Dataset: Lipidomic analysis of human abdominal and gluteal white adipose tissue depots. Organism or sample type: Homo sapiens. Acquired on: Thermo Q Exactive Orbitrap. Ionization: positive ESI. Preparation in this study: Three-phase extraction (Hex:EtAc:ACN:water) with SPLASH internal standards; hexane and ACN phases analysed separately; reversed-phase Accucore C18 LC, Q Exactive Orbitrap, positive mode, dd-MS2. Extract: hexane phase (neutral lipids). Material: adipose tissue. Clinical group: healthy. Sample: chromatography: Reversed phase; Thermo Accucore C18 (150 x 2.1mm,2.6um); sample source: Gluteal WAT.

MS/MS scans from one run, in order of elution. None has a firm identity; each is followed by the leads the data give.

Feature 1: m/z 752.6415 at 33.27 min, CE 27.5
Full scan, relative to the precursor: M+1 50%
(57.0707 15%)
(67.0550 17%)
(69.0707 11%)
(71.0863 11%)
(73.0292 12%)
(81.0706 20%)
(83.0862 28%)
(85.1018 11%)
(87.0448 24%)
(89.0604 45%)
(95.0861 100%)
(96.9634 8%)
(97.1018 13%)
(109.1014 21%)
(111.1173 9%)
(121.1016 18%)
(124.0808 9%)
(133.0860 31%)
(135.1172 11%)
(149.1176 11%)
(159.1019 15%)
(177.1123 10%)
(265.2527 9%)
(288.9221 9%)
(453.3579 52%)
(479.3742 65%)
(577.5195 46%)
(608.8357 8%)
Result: Tentative composition C45H86NO7+.
Peak formulas, by exact mass: 479.3742 C29H51O5+; 159.1019 C8H15O3+; 111.1173 C8H15+; 109.1014 C8H13+; 97.1018 C7H13+; 95.0861 C7H11+; 87.0448 C4H7O2+; 85.1018 C6H13+; 83.0862 C6H11+; 81.0706 C6H9+; 73.0292 C3H5O2+; 71.0863 C5H11+; 69.0707 C5H9+; 67.0550 C5H7+; 57.0707 C4H9+

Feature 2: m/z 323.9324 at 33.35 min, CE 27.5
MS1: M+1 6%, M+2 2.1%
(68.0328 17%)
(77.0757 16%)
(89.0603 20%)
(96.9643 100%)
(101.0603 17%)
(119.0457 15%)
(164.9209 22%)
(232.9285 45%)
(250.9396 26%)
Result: Reads as inorganic or metal-containing ion. (p = 0.80)

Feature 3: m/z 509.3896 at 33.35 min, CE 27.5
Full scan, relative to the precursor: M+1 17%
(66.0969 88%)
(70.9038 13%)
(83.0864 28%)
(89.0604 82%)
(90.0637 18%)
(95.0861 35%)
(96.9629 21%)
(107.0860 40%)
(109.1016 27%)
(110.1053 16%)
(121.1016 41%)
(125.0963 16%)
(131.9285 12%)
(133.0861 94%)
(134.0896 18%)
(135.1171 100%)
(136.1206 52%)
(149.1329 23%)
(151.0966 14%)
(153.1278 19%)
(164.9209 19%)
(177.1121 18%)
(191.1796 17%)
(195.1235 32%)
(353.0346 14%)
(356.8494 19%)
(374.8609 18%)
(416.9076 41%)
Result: Likely formula C26H50O8 ([M+NH4]+, ion C26H54NO8+). What was isolated is the M+1 isotope of that ion. (p = 0.72)

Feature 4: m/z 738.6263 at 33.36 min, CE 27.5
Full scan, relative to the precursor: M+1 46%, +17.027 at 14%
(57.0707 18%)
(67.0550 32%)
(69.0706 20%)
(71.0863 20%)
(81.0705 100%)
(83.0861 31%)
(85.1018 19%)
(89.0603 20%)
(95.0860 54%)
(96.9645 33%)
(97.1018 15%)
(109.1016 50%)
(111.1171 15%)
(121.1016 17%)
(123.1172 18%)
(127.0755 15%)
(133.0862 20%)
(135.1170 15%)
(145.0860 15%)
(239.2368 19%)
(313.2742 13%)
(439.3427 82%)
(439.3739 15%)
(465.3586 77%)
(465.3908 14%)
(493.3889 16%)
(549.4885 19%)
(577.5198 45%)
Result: Tentative composition C44H84NO7+.
Peak formulas, by exact mass: 577.5198 C37H69O4+; 549.4885 C35H65O4+; 465.3586 C28H49O5+; 439.3427 C26H47O5+; 313.2742 C19H37O3+; 145.0860 C7H13O3+; 127.0755 C7H11O2+; 111.1171 C8H15+; 109.1016 C8H13+; 97.1018 C7H13+; 95.0860 C7H11+; 85.1018 C6H13+; 83.0861 C6H11+; 81.0705 C6H9+; 71.0863 C5H11+; 69.0706 C5H9+; 67.0550 C5H7+; 57.0707 C4H9+

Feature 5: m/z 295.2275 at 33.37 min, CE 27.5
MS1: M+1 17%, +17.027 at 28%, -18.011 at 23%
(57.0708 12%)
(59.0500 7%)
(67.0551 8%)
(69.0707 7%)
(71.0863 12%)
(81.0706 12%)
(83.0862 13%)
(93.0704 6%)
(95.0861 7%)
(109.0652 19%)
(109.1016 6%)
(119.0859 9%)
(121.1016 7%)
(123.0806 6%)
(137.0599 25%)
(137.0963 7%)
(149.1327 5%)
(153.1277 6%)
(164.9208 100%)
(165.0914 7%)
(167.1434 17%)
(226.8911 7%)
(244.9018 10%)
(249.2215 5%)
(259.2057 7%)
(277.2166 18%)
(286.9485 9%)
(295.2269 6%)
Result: Likely formula C18H30O3 ([M+H]+, ion C18H31O3+). (p = 0.77).
Peak formulas, by exact mass: 295.2269 precursor; 277.2166 C18H29O2+ loss of H2O; 167.1434 C11H19O+; 165.0914 C10H13O2+; 153.1277 C10H17O+; 137.0963 C9H13O+; 137.0599 C8H9O2+; 123.0806 C8H11O+; 119.0859 C9H11+; 109.1016 C8H13+; 109.0652 C7H9O+; 95.0861 C7H11+; 93.0704 C7H9+; 83.0862 C6H11+; 81.0706 C6H9+; 71.0863 C5H11+; 69.0707 C5H9+; 67.0551 C5H7+; 59.0500 C3H7O+; 57.0708 C4H9+

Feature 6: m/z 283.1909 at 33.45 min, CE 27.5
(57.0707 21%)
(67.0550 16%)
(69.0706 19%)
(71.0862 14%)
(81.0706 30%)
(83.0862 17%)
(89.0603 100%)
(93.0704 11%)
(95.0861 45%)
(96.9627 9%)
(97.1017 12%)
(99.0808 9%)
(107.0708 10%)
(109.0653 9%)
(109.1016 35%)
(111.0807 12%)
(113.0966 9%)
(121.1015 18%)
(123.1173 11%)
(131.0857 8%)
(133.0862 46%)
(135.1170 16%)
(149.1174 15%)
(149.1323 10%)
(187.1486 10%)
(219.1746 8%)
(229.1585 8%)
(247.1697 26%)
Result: Likely formula C16H26O4 ([M+H]+, ion C16H27O4+). (p = 0.78) The spectrum may be mixed.
Peak formulas, by exact mass: 247.1697 C16H23O2+ loss of 2 H2O; 219.1746 C15H23O+ loss of CH2O2 + H2O; 187.1486 C14H19+ loss of C2H8O4; 131.0857 C10H11+; 113.0966 C7H13O+; 111.0807 C7H11O+; 109.1016 C8H13+; 109.0653 C7H9O+; 107.0708 C4H11O3+; 99.0808 C6H11O+; 97.1017 C7H13+; 95.0861 C7H11+; 93.0704 C7H9+; 83.0862 C6H11+; 81.0706 C6H9+; 71.0862 C5H11+; 69.0706 C5H9+; 67.0550 C5H7+; 57.0707 C4H9+

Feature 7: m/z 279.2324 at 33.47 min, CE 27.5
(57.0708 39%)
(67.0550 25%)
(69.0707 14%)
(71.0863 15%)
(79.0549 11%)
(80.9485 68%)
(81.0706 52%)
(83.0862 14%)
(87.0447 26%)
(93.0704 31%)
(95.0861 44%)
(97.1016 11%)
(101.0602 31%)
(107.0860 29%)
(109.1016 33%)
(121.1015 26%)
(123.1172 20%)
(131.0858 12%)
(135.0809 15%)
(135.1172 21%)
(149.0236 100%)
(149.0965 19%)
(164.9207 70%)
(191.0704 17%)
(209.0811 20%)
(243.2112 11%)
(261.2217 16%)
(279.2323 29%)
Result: Tentative composition C18H31O2+. (p = 0.76) The spectrum may be mixed.
Peak formulas, by exact mass: 279.2323 precursor; 261.2217 C18H29O+ loss of H2O; 243.2112 C18H27+ loss of 2 H2O; 149.0965 C10H13O+; 135.0809 C9H11O+; 131.0858 C10H11+; 109.1016 C8H13+; 107.0860 C8H11+; 101.0602 C5H9O2+; 97.1016 C7H13+; 95.0861 C7H11+; 93.0704 C7H9+; 87.0447 C4H7O2+; 83.0862 C6H11+; 81.0706 C6H9+; 79.0549 C6H7+; 71.0863 C5H11+; 69.0707 C5H9+; 67.0550 C5H7+; 57.0708 C4H9+

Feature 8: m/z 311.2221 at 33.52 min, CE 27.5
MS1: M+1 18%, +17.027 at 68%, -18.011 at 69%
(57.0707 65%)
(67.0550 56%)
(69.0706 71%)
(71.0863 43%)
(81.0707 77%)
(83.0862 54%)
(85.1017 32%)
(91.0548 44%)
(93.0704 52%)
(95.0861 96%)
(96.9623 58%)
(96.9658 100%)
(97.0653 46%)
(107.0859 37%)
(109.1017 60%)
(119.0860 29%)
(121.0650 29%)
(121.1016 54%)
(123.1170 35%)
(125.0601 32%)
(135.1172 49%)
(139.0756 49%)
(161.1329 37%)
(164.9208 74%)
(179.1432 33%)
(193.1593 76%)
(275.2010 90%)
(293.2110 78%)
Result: The ion is C18H31O4+. (p = 1.00).
Peak formulas, by exact mass: 275.2010 C18H27O2+ loss of 2 H2O; 193.1593 C13H21O+; 179.1432 C12H19O+; 161.1329 C12H17+; 139.0756 C8H11O2+; 125.0601 C7H9O2+; 121.0650 C8H9O+; 119.0860 C9H11+; 109.1017 C8H13+; 107.0859 C8H11+; 97.0653 C6H9O+; 95.0861 C7H11+; 93.0704 C7H9+; 91.0548 C7H7+; 85.1017 C6H13+; 83.0862 C6H11+; 81.0707 C6H9+; 71.0863 C5H11+; 69.0706 C5H9+; 67.0550 C5H7+; 57.0707 C4H9+

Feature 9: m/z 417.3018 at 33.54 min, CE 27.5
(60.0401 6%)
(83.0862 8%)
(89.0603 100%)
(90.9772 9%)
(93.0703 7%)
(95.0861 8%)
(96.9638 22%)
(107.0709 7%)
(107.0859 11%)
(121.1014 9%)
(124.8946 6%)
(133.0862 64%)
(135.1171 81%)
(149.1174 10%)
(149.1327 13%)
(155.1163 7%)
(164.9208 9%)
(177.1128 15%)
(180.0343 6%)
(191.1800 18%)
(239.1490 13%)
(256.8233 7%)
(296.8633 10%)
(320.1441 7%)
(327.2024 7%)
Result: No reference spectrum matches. No confident formula. Small ions: 107.0859 C8H11+, 107.0709 C4H11O3+, 95.0861 C7H11+, 93.0703 C7H9+, 89.0603 C4H9O2+, 83.0862 C6H11+.

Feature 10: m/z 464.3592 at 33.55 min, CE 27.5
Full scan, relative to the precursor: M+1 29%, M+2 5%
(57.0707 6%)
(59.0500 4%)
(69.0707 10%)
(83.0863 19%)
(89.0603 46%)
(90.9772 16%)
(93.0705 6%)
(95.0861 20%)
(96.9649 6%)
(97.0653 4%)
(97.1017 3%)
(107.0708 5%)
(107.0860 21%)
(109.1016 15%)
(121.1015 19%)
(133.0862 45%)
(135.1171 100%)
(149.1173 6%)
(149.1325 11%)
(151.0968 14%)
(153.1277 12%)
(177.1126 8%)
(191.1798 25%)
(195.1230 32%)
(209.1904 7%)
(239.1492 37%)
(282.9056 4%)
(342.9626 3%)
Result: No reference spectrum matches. Tentative formulas, best first: C24H50NO7+ (score 0.86, explains 82%). Top candidate: [M+NH4]+ of C24H46O7. If C24H50NO7+: fragments: 239.1492 C10H23O6+, 209.1904 C14H25O+, 195.1230 C8H19O5+, 191.1798 C14H23+, 153.1277 C10H17O+, 151.0968 C6H15O4+, 109.1016 C8H13+, 107.0860 C8H11+, 107.0708 C4H11O3+, 97.0653 C6H9O+, 95.0861 C7H11+, 93.0705 C7H9+, 83.0863 C6H11+, 69.0707 C5H9+, 57.0707 C4H9+.

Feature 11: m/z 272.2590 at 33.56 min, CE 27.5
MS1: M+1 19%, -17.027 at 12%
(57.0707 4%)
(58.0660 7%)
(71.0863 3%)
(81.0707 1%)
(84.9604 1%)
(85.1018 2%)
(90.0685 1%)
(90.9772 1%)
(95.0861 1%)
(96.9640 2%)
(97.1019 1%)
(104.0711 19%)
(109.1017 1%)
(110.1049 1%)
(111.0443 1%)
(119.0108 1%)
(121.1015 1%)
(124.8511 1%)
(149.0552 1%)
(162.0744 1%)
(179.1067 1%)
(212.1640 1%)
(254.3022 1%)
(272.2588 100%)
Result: Tentatively 2-(Dodecyldimethylammonio)acetate, CCCCCCCCCCCC[N+](C)(C)CC(=O)[O-] or a related isomer (C16H33NO2, [M+H]+). (p = 0.68).
Structure candidates for C16H33NO2 [M+H]+, most likely first: 2-(Dodecyldimethylammonio)acetate, CCCCCCCCCCCC[N+](C)(C)CC(=O)[O-] (0.68); other (0.32)
Peak formulas, by exact mass: 272.2588 precursor; 109.1017 C8H13+; 104.0711 C4H10NO2+; 95.0861 C7H11+; 85.1018 C6H13+; 71.0863 C5H11+; 58.0660 C3H8N+; 57.0707 C4H9+

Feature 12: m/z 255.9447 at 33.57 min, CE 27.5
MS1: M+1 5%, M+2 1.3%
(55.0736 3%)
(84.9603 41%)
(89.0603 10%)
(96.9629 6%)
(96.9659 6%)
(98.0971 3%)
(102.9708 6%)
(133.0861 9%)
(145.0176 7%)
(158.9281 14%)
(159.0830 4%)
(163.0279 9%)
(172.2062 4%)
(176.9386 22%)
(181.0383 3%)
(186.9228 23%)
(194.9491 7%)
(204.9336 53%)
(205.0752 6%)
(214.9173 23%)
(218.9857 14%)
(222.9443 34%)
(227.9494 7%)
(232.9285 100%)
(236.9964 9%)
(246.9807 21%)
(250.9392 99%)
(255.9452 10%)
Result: Reads as inorganic or metal-containing ion. (p = 0.80)

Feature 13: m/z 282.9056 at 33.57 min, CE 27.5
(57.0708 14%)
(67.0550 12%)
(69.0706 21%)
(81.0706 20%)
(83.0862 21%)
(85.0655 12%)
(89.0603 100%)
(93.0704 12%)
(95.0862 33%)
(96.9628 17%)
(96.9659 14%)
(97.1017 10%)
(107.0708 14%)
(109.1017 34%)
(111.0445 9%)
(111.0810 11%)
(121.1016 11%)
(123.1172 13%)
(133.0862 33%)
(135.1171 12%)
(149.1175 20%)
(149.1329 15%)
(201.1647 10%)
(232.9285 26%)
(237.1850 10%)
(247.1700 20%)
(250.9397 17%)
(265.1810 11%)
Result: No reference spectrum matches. No confident formula. Small ions: 81.0706 C6H9+, 69.0706 C5H9+, 67.0550 C5H7+. The spectrum may be mixed.

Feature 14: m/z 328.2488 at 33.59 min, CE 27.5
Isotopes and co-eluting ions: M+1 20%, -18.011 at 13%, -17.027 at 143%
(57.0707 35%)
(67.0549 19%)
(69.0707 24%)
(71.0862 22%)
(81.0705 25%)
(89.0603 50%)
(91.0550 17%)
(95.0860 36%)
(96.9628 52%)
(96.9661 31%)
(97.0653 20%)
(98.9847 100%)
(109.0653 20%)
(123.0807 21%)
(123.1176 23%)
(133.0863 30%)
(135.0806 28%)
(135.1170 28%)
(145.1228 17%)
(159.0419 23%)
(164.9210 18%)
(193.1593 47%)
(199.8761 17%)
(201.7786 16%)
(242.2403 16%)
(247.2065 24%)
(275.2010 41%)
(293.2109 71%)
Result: Likely formula C18H30O4 ([M+NH4]+, ion C18H34NO4+). (p = 0.95).
Peak formulas, by exact mass: 275.2010 C18H27O2+ loss of 2 H2O + NH3; 247.2065 C17H27O+ loss of CH7NO3; 193.1593 C13H21O+; 145.1228 C8H17O2+; 135.0806 C9H11O+; 123.0807 C8H11O+; 109.0653 C7H9O+; 97.0653 C6H9O+; 95.0860 C7H11+; 91.0550 C7H7+; 81.0705 C6H9+; 71.0862 C5H11+; 69.0707 C5H9+; 67.0549 C5H7+; 57.0707 C4H9+

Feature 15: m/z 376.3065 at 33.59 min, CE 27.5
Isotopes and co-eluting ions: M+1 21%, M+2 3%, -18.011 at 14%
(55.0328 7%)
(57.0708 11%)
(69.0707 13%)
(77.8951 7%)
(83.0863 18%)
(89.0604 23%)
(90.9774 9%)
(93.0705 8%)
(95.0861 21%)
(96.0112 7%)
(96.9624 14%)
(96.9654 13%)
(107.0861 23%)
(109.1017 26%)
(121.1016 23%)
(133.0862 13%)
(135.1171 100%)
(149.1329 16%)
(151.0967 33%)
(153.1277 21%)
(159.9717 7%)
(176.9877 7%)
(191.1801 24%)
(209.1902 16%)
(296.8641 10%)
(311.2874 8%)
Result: Tentative composition C20H42NO5+. (p = 0.67).
Peak formulas, by exact mass: 191.1801 C14H23+; 153.1277 C10H17O+; 151.0967 C6H15O4+; 109.1017 C8H13+; 107.0861 C8H11+; 95.0861 C7H11+; 93.0705 C7H9+; 83.0863 C6H11+; 69.0707 C5H9+; 57.0708 C4H9+

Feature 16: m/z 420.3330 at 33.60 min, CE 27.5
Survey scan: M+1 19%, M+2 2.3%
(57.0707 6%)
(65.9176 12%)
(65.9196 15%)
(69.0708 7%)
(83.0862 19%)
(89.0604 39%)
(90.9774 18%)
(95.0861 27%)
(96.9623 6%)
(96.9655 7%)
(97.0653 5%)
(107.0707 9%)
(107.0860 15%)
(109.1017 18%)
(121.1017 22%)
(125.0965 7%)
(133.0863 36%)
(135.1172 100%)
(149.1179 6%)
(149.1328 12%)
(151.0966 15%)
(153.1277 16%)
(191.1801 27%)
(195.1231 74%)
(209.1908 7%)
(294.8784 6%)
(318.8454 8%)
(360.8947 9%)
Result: Likely formula C22H42O6 ([M+NH4]+, ion C22H46NO6+). A better scan would help confirm this. (p = 0.85).
Peak formulas, by exact mass: 209.1908 C14H25O+; 195.1231 C8H19O5+; 191.1801 C14H23+; 153.1277 C10H17O+; 151.0966 C6H15O4+; 125.0965 C8H13O+; 109.1017 C8H13+; 107.0860 C8H11+; 107.0707 C4H11O3+; 97.0653 C6H9O+; 95.0861 C7H11+; 83.0862 C6H11+; 69.0708 C5H9+; 57.0707 C4H9+

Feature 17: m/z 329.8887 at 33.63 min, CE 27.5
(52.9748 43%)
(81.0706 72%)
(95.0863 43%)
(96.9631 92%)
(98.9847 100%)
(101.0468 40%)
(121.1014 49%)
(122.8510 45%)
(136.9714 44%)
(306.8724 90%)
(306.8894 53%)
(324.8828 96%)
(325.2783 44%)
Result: Reads as inorganic or metal-containing ion. (p = 0.65) The spectrum may be mixed.

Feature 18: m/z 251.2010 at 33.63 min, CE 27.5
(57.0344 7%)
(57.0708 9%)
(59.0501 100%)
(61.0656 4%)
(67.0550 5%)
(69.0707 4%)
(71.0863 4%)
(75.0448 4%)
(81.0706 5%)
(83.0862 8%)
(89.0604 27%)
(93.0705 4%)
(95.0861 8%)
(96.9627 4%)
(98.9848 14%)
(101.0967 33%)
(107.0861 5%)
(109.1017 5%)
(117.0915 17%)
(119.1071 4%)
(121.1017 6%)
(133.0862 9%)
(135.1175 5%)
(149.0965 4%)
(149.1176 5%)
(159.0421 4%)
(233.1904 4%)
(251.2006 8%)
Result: Likely formula C16H26O2 ([M+H]+, ion C16H27O2+). (p = 0.78) The spectrum may be mixed.
Peak formulas, by exact mass: 251.2006 precursor; 233.1904 C16H25O+ loss of H2O; 117.0915 C6H13O2+; 109.1017 C8H13+; 107.0861 C8H11+; 101.0967 C6H13O+; 95.0861 C7H11+; 93.0705 C7H9+; 83.0862 C6H11+; 81.0706 C6H9+; 69.0707 C5H9+; 67.0550 C5H7+; 59.0501 C3H7O+; 57.0708 C4H9+; 57.0344 C3H5O+

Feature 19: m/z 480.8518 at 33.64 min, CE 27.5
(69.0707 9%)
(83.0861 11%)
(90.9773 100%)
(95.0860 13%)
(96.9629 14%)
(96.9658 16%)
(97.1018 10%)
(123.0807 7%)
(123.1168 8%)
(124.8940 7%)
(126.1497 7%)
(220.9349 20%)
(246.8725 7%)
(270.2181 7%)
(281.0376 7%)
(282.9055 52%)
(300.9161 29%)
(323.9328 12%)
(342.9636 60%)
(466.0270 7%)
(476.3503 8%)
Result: Reads as inorganic or metal-containing ion. (p = 0.80)
